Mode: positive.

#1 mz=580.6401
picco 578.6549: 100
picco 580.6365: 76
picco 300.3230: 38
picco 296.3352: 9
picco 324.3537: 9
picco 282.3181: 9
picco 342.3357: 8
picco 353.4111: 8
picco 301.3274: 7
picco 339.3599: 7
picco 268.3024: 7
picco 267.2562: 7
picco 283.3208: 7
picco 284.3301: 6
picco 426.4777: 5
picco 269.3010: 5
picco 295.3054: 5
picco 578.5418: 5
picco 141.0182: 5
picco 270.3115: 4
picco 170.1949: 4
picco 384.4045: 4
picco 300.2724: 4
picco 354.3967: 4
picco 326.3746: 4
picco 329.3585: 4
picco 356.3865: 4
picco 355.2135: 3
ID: Ion formula probably C39H82NO+. This scan alone may not settle the call. Much of the strong signal is not assigned to this ion. Eluted at 702 s.

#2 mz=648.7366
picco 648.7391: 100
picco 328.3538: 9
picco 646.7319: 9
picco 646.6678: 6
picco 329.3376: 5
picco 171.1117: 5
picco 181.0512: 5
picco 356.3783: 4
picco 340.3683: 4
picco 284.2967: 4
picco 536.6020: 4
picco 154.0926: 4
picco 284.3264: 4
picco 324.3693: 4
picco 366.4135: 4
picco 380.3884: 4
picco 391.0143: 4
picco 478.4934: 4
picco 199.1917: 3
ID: Ion formula probably C45H94N+. This scan alone may not settle the call. Eluted at 702 s.

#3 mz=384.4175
picco 272.2938: 100 [C17H38NO+]
picco 254.2822: 76 [C17H36N+]
picco 256.2990: 36 [C17H38N+]
picco 282.3123: 21
picco 382.4464: 19
picco 255.2900: 17
picco 128.1438: 12 [C8H18N+]
picco 273.2942: 10
picco 240.2636: 9
picco 213.2396: 7
picco 300.3323: 7
picco 382.4114: 6
picco 184.2059: 6 [C12H26N+]
picco 226.2551: 6
picco 198.2259: 6
picco 255.0341: 5
picco 323.1732: 5
picco 212.2403: 5
picco 269.3056: 5
ID: Ion formula probably C25H54NO+. Eluted at 703 s.

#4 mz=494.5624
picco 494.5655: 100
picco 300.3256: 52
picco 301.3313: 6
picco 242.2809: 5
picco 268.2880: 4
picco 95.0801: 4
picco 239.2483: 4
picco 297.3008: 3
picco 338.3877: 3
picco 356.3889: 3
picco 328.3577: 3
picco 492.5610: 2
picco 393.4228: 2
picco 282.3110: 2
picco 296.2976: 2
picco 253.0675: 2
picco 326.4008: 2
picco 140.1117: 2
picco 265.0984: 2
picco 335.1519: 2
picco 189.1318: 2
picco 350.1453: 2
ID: Ion formula probably C34H72N+. This scan alone may not settle the call. Eluted at 703 s.

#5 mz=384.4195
picco 254.2827: 100 [C17H36N+]
picco 272.2942: 100 [C17H38NO+]
picco 256.3006: 26
picco 240.2671: 18 [C16H34N+]
picco 382.4428: 13
picco 255.2869: 12
picco 273.3012: 12
picco 300.3265: 12 [C19H42NO+ (C6H12 lost)]
picco 282.3207: 10
picco 301.3338: 9
picco 283.3163: 7
picco 340.3898: 5
picco 184.2076: 5
picco 296.3426: 5
picco 198.2162: 5
picco 145.1095: 4
picco 227.1680: 4
picco 162.9715: 4
ID: Ion formula probably C25H54NO+. Eluted at 704 s.

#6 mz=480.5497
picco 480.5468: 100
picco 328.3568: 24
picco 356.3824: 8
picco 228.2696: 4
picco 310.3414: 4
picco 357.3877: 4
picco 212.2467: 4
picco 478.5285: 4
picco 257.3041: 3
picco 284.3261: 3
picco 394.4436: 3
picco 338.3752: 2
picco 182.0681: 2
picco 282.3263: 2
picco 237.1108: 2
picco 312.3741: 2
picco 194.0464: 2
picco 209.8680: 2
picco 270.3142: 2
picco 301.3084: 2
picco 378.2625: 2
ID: Ion formula probably C33H70N+. This scan alone may not settle the call. Eluted at 704 s.

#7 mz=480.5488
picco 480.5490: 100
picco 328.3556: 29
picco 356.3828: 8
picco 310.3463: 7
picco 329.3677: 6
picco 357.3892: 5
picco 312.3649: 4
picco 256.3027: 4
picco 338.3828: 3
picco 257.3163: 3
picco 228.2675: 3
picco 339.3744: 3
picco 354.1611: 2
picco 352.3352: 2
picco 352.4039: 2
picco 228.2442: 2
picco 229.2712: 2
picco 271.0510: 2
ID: Ion formula probably C33H70N+. This scan alone may not settle the call. Eluted at 707 s.

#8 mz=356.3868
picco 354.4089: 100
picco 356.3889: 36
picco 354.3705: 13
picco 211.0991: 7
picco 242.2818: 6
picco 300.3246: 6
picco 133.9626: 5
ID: Ion formula probably C23H50NO+. This scan alone may not settle the call. Much of the strong signal is not assigned to this ion. Eluted at 707 s.

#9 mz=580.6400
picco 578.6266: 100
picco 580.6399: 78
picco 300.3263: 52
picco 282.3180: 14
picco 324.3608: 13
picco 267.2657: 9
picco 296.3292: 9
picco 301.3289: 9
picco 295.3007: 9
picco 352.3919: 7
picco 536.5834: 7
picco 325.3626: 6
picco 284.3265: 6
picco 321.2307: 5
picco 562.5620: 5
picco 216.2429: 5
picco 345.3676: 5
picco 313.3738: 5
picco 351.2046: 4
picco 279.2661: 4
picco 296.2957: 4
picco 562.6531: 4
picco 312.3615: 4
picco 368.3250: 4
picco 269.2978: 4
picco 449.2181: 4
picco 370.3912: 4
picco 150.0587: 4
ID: Ion formula probably C39H82NO+. This scan alone may not settle the call. Eluted at 710 s.

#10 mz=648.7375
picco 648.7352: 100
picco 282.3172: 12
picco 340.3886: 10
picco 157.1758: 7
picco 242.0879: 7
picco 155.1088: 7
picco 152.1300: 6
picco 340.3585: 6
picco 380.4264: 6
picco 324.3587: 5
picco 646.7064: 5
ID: Ion formula probably C45H94N+. This scan alone may not settle the call. Eluted at 710 s.

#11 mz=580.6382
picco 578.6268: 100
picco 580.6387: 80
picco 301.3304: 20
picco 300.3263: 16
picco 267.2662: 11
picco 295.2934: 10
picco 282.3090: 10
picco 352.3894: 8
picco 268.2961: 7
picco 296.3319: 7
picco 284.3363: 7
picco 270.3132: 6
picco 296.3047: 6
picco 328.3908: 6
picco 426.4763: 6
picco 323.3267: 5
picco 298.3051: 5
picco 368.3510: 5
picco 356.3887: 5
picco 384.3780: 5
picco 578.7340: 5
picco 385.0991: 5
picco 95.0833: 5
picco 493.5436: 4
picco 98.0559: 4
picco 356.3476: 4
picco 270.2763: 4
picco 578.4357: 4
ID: Ion formula probably C39H82NO+. This scan alone may not settle the call. Eluted at 711 s.

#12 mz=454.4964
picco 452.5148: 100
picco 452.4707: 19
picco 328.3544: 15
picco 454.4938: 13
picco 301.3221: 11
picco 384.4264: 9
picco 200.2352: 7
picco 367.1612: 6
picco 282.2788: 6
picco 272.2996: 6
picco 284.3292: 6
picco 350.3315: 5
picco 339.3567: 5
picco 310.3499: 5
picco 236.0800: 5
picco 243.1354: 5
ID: Ion formula probably C30H64NO+. This scan alone may not settle the call. Much of the strong signal is not assigned to this ion. Eluted at 711 s.

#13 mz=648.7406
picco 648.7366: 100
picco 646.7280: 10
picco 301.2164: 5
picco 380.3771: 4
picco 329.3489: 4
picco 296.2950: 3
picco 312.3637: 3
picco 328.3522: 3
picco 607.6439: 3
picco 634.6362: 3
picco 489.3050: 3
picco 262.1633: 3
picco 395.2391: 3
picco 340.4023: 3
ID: Ion formula probably C45H94N+. This scan alone may not settle the call. Eluted at 712 s.

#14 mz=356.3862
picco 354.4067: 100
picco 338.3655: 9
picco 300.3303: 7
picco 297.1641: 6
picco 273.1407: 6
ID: Ion formula probably C23H50NO+. This scan alone may not settle the call. Much of the strong signal is not assigned to this ion. Eluted at 714 s.

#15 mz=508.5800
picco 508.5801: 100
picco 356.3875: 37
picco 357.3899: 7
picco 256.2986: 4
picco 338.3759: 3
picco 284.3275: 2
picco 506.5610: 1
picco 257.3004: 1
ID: Ion formula probably C35H74N+. This scan alone may not settle the call. Eluted at 715 s.

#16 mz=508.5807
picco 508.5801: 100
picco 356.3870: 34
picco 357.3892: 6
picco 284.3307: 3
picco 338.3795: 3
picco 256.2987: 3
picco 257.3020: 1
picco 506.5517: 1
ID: Ion formula probably C35H74N+. This scan alone may not settle the call. Eluted at 716 s.

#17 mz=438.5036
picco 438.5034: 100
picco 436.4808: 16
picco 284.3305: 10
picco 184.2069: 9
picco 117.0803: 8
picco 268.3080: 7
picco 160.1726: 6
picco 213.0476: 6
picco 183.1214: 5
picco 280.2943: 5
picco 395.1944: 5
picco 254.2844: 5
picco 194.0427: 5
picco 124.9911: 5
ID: Ion formula probably C30H64N+. This scan alone may not settle the call. Eluted at 717 s.

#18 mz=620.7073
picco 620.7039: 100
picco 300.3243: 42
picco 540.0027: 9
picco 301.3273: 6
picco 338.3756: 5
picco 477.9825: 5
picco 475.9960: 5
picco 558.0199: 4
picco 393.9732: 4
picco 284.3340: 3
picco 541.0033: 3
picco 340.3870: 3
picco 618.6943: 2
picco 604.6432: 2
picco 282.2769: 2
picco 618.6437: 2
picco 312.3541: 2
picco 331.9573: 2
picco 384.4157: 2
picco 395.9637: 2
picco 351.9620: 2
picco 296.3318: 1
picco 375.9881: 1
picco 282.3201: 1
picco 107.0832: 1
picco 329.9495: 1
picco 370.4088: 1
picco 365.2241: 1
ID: Reads as inorganic or metal-containing ion. This scan alone may not settle the call. Eluted at 720 s.

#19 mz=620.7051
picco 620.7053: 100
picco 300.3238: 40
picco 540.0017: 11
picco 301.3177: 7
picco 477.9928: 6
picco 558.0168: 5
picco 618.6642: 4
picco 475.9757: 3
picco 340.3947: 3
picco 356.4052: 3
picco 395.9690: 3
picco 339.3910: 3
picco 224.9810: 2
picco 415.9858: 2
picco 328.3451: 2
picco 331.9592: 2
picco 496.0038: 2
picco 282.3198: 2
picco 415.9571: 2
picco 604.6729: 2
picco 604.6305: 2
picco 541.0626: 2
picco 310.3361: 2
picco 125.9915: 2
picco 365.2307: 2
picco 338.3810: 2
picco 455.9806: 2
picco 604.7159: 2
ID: Reads as inorganic or metal-containing ion. This scan alone may not settle the call. Eluted at 722 s.

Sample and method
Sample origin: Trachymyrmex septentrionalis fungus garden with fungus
Instrument: maXis
Study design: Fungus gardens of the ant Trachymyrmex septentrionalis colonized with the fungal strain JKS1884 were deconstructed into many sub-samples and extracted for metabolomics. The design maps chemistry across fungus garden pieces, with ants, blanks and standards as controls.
Material: fungus garden
Strain: JKS1884
Method: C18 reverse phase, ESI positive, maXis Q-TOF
Extract: dichloromethane-methanol 2:1
Title: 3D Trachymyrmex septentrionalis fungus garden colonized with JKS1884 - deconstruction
